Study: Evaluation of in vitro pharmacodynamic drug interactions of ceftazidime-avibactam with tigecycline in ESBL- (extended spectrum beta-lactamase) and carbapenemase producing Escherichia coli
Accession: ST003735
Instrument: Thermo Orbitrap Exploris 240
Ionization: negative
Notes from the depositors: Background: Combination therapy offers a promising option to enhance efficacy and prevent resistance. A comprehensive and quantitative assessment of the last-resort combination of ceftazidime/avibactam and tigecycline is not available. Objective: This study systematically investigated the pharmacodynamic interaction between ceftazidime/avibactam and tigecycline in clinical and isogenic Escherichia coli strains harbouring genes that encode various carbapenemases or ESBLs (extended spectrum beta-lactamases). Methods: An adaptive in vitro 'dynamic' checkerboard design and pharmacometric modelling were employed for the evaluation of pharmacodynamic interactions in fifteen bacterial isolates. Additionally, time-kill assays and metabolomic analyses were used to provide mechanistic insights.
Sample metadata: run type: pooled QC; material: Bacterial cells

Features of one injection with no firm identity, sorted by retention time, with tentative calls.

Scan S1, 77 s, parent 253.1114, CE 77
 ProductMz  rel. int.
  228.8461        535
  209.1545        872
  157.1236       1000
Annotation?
Best ion formula, uncertain: C10H21O5S-. The spectrum may be mixed.

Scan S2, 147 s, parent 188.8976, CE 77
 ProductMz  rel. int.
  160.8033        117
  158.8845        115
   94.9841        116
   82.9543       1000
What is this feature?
Reads as inorganic or metal-containing ion. (p = 0.65)

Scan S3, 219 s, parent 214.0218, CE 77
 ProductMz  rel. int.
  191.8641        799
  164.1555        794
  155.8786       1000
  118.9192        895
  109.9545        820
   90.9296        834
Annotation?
Reads as inorganic or metal-containing ion. (p = 0.65)

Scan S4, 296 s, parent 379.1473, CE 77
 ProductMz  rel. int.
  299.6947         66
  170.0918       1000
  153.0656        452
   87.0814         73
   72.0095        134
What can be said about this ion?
No confident formula. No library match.

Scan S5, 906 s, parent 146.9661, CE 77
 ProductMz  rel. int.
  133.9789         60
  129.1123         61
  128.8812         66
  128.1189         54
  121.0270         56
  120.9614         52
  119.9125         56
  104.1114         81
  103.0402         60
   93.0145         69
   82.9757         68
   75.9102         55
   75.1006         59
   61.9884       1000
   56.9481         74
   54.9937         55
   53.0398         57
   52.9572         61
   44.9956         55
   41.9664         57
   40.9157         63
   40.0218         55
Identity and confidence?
No confident formula. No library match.

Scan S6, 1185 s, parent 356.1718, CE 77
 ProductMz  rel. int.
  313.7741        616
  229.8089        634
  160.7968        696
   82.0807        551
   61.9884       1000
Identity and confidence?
Best ion formula, uncertain: C17H26NO7-. Much of the strong signal is not assigned to this ion.
